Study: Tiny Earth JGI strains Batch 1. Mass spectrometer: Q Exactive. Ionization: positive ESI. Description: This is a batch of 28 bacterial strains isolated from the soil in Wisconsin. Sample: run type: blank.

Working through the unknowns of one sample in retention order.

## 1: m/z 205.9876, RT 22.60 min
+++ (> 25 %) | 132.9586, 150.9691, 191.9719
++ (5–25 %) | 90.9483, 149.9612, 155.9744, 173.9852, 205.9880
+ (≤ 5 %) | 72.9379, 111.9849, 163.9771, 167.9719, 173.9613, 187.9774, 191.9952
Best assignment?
Reads as inorganic or metal-containing ion. Confidence 0.80.

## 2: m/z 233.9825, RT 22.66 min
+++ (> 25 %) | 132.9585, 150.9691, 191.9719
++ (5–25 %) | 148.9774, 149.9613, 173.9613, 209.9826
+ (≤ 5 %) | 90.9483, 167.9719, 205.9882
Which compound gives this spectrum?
Reads as inorganic or metal-containing ion. Confidence 0.80.

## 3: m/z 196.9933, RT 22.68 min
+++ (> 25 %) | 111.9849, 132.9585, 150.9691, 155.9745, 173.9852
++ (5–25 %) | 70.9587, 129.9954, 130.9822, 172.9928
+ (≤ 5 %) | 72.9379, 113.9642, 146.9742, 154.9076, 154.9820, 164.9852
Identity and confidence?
Reads as inorganic or metal-containing ion. Confidence 0.80.

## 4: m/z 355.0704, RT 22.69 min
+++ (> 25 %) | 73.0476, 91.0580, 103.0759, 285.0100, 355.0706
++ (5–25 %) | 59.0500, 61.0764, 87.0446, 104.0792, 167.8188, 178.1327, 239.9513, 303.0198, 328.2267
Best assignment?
Reads as siloxane background ion. A better scan would help confirm this. Confidence 0.93.

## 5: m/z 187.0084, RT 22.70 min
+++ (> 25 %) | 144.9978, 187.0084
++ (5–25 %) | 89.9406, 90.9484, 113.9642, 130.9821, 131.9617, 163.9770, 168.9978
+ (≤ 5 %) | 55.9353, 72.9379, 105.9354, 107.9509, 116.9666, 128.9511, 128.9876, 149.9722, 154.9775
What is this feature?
Reads as inorganic or metal-containing ion. Confidence 0.80.

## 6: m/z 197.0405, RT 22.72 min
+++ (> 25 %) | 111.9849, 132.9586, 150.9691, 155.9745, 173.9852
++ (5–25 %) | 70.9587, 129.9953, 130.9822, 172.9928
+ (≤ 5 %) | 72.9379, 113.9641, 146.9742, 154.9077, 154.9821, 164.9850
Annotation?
Reads as inorganic or metal-containing ion. Confidence 0.80.

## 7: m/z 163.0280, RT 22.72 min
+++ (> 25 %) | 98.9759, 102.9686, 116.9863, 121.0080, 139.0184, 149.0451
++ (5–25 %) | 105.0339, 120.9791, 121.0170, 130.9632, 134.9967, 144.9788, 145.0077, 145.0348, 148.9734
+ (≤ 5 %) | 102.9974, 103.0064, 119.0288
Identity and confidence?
Mass differences fit C2H4 to 134.9967, C2H2O to 121.0170, C2H6O to 116.9863.

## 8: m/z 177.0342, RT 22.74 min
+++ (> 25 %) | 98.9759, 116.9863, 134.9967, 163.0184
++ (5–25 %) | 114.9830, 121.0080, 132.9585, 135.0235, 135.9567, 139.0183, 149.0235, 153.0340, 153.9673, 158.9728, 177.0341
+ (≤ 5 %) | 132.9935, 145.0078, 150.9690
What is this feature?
Likely calcium adduct ion: CaC7H9N2O+. Confidence 0.73.
